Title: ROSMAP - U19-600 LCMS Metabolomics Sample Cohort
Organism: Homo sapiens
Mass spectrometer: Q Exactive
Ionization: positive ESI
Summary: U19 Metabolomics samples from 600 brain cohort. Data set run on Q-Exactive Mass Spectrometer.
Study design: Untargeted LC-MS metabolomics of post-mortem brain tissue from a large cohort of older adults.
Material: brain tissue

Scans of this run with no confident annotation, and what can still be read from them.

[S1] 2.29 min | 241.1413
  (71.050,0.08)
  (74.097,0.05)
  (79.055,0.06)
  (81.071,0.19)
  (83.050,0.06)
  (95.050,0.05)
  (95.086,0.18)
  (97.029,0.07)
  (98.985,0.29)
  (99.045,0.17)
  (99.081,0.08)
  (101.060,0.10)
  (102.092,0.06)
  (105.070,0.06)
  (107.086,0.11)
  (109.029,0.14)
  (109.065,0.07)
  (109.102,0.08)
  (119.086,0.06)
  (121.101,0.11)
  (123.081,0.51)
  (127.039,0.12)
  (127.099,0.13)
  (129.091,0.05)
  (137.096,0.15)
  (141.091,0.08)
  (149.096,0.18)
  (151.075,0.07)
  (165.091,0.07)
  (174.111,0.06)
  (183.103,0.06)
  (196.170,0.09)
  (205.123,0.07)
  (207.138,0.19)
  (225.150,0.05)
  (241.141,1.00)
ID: Small ions: 129.091 C7H13O2+, 102.092 C5H12NO+, 101.060 C5H9O2+, 99.081 C6H11O+. No confident formula. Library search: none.

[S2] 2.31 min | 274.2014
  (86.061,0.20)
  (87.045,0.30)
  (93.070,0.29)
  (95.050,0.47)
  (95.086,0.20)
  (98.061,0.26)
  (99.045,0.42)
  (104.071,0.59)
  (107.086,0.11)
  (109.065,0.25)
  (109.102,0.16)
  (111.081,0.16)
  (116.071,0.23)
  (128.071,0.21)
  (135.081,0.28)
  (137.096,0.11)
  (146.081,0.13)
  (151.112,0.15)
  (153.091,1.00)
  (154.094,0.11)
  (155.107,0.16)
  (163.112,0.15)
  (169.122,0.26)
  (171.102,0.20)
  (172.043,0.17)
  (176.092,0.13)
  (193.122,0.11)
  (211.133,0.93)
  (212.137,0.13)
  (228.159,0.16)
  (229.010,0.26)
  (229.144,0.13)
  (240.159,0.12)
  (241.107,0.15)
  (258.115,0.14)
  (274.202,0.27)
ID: Ion formula probably C14H28NO4+.
Assigned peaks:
  87.045 C4H7O2+
  93.070 C7H9+
  95.050 C6H7O+
  95.086 C7H11+
  99.045 C5H7O2+
  107.086 C8H11+
  109.065 C7H9O+
  109.102 C8H13+
  111.081 C7H11O+
  135.081 C9H11O+
  137.096 C9H13O+
  155.107 C9H15O2+
  163.112 C11H15O+
  169.122 C10H17O2+
  171.102 C9H15O3+
  176.092 C7H14NO4+ loss of C7H14
  193.122 C12H17O2+ loss of C2H11NO2
  211.133 C12H19O3+ loss of C2H9NO
  228.159 C12H22NO3+ loss of C2H6O
  229.144 C12H21O4+ loss of C2H7N
  274.202 C14H28NO4+ precursor

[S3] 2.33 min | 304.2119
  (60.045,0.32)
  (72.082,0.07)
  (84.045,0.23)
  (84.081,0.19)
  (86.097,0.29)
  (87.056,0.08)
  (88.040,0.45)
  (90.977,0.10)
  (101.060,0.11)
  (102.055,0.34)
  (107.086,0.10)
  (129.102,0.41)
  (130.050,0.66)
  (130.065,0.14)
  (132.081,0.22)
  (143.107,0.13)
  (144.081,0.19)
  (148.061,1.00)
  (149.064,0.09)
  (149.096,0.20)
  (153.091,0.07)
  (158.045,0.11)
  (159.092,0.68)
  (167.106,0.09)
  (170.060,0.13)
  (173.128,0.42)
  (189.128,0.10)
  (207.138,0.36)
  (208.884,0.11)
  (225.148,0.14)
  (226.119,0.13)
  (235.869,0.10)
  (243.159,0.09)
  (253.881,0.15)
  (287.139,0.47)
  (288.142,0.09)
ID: Ion formula probably C15H30NO5+. A better scan would help confirm this.
Assigned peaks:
  101.060 C5H9O2+
  107.086 C8H11+
  143.107 C8H15O2+
  149.096 C10H13O+
  153.091 C9H13O2+
  158.045 C6H8NO4+
  167.106 C10H15O2+
  189.128 C13H17O+
  207.138 C13H19O2+ loss of C2H11NO3
  225.148 C13H21O3+ loss of C2H9NO2
  243.159 C13H23O4+ loss of C2H7NO

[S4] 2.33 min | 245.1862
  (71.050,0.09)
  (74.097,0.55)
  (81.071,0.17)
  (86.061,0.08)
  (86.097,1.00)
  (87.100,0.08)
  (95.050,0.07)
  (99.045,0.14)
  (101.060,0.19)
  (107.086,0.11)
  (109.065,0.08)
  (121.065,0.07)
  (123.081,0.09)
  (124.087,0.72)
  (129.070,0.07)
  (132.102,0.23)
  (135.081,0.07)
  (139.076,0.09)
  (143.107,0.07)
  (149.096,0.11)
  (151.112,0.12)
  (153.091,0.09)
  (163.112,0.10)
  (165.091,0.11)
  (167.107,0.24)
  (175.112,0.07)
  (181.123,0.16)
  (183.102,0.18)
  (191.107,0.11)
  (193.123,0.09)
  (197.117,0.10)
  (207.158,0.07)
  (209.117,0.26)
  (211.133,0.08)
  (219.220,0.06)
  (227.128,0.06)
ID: Ion formula probably C12H25N2O3+.
Assigned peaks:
  71.050 C4H7O+
  74.097 C4H12N+
  81.071 C6H9+
  86.061 C4H8NO+
  86.097 C5H12N+
  95.050 C6H7O+
  99.045 C5H7O2+
  101.060 C5H9O2+
  107.086 C8H11+
  109.065 C7H9O+
  121.065 C8H9O+
  123.081 C8H11O+
  129.070 C10H9+
  132.102 C6H14NO2+
  135.081 C9H11O+
  143.107 C8H15O2+
  149.096 C10H13O+ loss of C2H12N2O2
  151.112 C10H15O+ loss of C2H10N2O2
  153.091 C9H13O2+ loss of C3H12N2O
  163.112 C11H15O+ loss of CH10N2O2
  167.107 C10H15O2+ loss of C2H10N2O
  181.123 C11H17O2+ loss of CH8N2O

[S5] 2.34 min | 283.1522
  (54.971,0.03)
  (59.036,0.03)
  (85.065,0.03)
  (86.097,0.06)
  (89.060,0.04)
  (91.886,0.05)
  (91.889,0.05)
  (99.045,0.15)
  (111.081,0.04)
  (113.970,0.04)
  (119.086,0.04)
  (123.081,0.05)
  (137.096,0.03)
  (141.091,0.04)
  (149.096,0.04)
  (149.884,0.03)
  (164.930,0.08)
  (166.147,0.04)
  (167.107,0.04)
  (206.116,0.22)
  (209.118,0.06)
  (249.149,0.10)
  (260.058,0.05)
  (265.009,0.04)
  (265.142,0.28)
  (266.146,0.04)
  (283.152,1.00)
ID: Neutral losses: H2O to 265.142. Small ions: 149.096 C10H13O+, 141.091 C8H13O2+, 119.086 C9H11+, 111.081 C7H11O+, 99.045 C5H7O2+, 89.060 C4H9O2+, 86.097 C5H12N+, 85.065 C5H9O+. Often a marker: 89.060 (polyethylene glycol unit), 86.097 (leucine or isoleucine immonium); isomers are possible. No confident formula. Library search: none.

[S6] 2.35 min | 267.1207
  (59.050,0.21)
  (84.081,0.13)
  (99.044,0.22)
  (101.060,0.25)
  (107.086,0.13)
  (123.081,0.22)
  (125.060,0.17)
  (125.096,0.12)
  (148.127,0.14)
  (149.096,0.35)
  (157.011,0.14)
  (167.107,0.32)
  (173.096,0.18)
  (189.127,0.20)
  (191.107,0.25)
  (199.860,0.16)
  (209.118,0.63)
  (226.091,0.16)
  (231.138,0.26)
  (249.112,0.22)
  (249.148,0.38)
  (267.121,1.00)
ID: Neutral losses: H2O to 249.112. Small ions: 125.096 C8H13O+, 125.060 C7H9O2+, 123.081 C8H11O+, 107.086 C8H11+, 101.060 C5H9O2+, 99.044 C5H7O2+, 84.081 C5H10N+. Often a marker: 84.081 (lysine or pipecolate immonium); isomers are possible. No confident formula. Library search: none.

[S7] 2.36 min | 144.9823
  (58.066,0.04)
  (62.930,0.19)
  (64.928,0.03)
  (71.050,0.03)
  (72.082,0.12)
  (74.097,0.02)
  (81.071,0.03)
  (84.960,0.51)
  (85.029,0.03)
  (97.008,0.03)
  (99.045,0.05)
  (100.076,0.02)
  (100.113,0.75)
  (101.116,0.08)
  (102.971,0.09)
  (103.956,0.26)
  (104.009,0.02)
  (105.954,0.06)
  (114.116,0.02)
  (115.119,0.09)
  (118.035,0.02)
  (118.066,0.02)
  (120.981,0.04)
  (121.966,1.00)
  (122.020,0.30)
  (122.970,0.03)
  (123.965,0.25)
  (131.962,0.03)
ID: Likely inorganic or metal-containing ion.

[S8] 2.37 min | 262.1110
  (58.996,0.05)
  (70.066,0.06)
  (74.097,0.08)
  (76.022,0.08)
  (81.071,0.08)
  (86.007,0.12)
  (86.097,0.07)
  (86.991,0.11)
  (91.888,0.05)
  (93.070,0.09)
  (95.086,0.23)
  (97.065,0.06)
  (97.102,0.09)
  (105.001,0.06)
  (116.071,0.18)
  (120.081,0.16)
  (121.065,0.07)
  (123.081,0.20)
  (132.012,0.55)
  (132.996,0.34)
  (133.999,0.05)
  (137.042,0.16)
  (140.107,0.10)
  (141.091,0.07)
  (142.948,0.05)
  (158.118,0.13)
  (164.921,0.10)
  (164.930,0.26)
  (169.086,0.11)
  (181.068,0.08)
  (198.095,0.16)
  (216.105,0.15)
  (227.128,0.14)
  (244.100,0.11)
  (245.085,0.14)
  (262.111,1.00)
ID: C11H20NO4S+; most likely C11H19NO4S as [M+H]+. No structure assigned.
Chance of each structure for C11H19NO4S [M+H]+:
  O=C(O)CCCCCCC1NC(C(=O)O)CS1 (in silico): 0.20
  other: 0.80
Assigned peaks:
  58.996 C2H3S+
  70.066 C4H8N+
  74.097 C4H12N+
  76.022 C2H6NS+
  81.071 C6H9+
  86.007 C3H4NS+
  86.097 C5H12N+
  86.991 C3H3OS+
  93.070 C7H9+
  95.086 C7H11+
  97.065 C6H9O+
  97.102 C7H13+
  105.001 C3H5O2S+
  116.071 C5H10NO2+
  120.081 C8H10N+
  121.065 C8H9O+
  123.081 C8H11O+
  132.012 C4H6NO2S+
  132.996 C4H5O3S+
  137.042 C8H9S+
  140.107 C8H14NO+
  141.091 C8H13O2+
  158.118 C8H16NO2+
  169.086 C9H13O3+ loss of C2H7NOS
  181.068 C10H13OS+ loss of CH7NO3
  198.095 C10H16NOS+ loss of CH2O2 + H2O
  216.105 C10H18NO2S+ loss of CH2O2
  244.100 C11H18NO3S+ loss of H2O
  245.085 C11H17O4S+ loss of NH3
  262.111 C11H20NO4S+ precursor

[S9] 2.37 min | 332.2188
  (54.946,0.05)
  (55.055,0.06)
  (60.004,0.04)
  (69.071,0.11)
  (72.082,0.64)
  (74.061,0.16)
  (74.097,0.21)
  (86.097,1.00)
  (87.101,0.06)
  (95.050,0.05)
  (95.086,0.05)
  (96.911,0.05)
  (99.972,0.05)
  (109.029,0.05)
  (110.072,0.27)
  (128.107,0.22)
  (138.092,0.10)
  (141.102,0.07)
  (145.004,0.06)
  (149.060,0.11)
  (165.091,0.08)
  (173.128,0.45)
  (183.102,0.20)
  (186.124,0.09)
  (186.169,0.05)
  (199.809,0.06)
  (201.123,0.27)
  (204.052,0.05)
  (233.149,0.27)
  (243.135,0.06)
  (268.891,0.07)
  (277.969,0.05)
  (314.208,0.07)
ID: C15H30N3O5+; most likely C15H29N3O5 as [M+H]+. No structure assigned. A better scan would help confirm this.
Chance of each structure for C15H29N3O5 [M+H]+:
  Thr-Val-Leu, CC(C)CC(NC(=O)C(NC(=O)C(N)C(C)O)C(C)C)C(=O)O: 0.15
  Ser-Ile-Ile, CCC(C)C(NC(=O)C(NC(=O)C(N)CO)C(C)CC)C(=O)O: 0.14
  other: 0.71
Assigned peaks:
  55.055 C4H7+
  69.071 C5H9+
  72.082 C4H10N+
  74.061 C3H8NO+
  74.097 C4H12N+
  86.097 C5H12N+
  95.050 C6H7O+
  95.086 C7H11+
  109.029 C6H5O2+
  110.072 C5H8N3+
  128.107 C7H14NO+
  138.092 C8H12NO+
  141.102 C7H13N2O+
  149.060 C9H9O2+
  165.091 C10H13O2+
  173.128 C8H17N2O2+
  183.102 C10H15O3+
  186.124 C8H16N3O2+
  201.123 C9H17N2O3+
  233.149 C10H21N2O4+ loss of C5H9NO
  243.135 C11H19N2O4+ loss of C4H11NO
  314.208 C15H28N3O4+ loss of H2O

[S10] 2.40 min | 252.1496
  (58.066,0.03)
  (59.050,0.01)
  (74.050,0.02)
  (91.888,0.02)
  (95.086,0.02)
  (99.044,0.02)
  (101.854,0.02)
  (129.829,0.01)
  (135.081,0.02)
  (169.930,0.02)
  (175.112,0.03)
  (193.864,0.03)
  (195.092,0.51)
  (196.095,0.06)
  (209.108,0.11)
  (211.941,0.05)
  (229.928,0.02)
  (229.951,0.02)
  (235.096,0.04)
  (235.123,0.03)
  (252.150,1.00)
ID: C16H18N3+; most likely C16H17N3 as [M+H]+. No structure assigned. A better scan would help confirm this.
Chance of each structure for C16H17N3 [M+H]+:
  N-demethylmirtazapine, c1ccc2c(c1)Cc1cccnc1N1CCNCC21: 0.16
  CN1CCN2c3ncccc3-c3ccccc3C2C1: 0.05
  Cc1cc2c3ccccc3nc-2c2n1C(C)NCC2: 0.04
  other: 0.75
Assigned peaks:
  58.066 C3H8N+
  195.092 C13H11N2+ loss of C3H7N
  209.108 C14H13N2+ loss of C2H5N
  235.123 C16H15N2+ loss of NH3
  252.150 C16H18N3+ precursor

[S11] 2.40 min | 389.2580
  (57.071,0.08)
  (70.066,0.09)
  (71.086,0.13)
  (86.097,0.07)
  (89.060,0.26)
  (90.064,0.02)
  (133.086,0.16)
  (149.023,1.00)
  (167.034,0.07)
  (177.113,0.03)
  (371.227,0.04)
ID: Tentatively Octaethylene glycol, OCCOCCOCCOCCOCCOCCOCCOCCO (C16H34O9, [M+NH4]+). What was isolated is the M+1 isotope of that ion.

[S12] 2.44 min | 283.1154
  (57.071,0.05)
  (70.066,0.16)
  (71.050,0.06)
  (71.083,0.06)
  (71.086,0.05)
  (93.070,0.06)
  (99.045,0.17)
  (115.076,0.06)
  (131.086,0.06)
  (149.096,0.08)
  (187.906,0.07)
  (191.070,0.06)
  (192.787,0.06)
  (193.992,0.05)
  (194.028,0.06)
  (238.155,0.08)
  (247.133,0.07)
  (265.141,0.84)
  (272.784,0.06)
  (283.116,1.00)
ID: Small ions: 131.086 C10H11+, 115.076 C6H11O2+, 99.045 C5H7O2+, 93.070 C7H9+, 71.050 C4H7O+. No confident formula. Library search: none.

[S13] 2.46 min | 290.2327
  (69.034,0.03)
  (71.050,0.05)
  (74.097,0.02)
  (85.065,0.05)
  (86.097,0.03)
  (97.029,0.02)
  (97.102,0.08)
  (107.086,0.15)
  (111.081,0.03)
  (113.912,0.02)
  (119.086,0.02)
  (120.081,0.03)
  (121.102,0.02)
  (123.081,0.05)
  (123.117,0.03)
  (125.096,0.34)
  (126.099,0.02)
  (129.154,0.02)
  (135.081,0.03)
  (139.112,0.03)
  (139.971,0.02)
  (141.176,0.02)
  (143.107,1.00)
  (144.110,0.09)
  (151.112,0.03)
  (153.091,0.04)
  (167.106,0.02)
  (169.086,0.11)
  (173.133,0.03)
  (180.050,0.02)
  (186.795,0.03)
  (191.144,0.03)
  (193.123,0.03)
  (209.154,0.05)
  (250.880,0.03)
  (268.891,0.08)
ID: C15H32NO4+; most likely C15H28O4 as [M+NH4]+. No structure assigned.
Chance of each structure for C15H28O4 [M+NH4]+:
  5-hydroxyepicyclonerodiol oxide, CC1C(C2(C)CCC(C(C)(C)O)O2)C(O)CC1(C)O: 0.07
  Neroplofurol, C=CC(C)(O)CCC(O)C1(C)CCC(C(C)(C)O)O1: 0.03
  other: 0.90
Assigned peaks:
  71.050 C4H7O+
  85.065 C5H9O+
  97.102 C7H13+
  107.086 C8H11+
  123.081 C8H11O+
  125.096 C8H13O+
  143.107 C8H15O2+
  209.154 C13H21O2+ loss of C2H11NO2

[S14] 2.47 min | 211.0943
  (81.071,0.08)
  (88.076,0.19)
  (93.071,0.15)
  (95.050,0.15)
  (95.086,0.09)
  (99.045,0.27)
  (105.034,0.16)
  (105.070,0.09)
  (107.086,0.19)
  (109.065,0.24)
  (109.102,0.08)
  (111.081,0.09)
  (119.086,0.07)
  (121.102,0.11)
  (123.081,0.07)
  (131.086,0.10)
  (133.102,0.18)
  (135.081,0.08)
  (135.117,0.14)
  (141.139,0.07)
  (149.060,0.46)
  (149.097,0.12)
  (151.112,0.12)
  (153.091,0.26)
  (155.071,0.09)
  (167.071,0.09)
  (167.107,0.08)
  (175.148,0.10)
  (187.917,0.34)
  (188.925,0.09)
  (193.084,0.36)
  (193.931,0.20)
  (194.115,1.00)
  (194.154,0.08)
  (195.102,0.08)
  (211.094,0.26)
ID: C9H16NaO4+; most likely C9H16O4 as [M+Na]+. No structure assigned.

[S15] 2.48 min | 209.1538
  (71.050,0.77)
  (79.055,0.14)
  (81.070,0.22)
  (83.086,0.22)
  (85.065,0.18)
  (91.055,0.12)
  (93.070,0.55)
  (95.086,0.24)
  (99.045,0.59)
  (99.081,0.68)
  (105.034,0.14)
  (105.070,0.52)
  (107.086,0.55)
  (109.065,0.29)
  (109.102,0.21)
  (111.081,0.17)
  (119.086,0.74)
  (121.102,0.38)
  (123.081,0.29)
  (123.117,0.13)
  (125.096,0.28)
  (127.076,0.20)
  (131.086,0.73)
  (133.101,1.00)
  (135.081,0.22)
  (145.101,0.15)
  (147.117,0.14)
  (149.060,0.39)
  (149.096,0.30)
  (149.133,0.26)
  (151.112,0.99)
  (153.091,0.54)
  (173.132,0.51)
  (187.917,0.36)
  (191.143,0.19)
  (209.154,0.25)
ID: C13H21O2+; most likely C13H20O2 as [M+H]+. No structure assigned.
Chance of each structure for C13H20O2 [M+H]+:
  CC(=O)C=CC12OC1(C)CCCC2(C)C: 0.22
  3,5,5-trimethyl-4-(3-oxobutyl)cyclohex-2-en-1-one, CC(=O)CCC1C(C)=CC(=O)CC1(C)C: 0.09
  other: 0.69
Assigned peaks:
  71.050 C4H7O+
  79.055 C6H7+
  81.070 C6H9+
  83.086 C6H11+
  85.065 C5H9O+
  91.055 C7H7+
  93.070 C7H9+
  95.086 C7H11+
  99.045 C5H7O2+
  99.081 C6H11O+
  105.034 C7H5O+
  105.070 C8H9+
  107.086 C8H11+
  109.065 C7H9O+
  109.102 C8H13+
  111.081 C7H11O+ loss of C6H10O
  119.086 C9H11+ loss of C4H10O2
  121.102 C9H13+ loss of C4H8O2
  123.081 C8H11O+ loss of C5H10O
  123.117 C9H15+ loss of C4H6O2
  125.096 C8H13O+ loss of C5H8O
  127.076 C7H11O2+ loss of C6H10
  131.086 C10H11+ loss of C3H10O2
  133.101 C10H13+ loss of C3H8O2
  135.081 C9H11O+ loss of C4H10O
  145.101 C11H13+ loss of C2H8O2
  147.117 C11H15+ loss of C2H6O2
  149.096 C10H13O+ loss of C3H8O
  149.133 C11H17+ loss of C2H4O2
  151.112 C10H15O+ loss of C3H6O
  153.091 C9H13O2+ loss of C4H8
  173.132 C13H17+ loss of 2 H2O
  191.143 C13H19O+ loss of H2O
  209.154 C13H21O2+ precursor
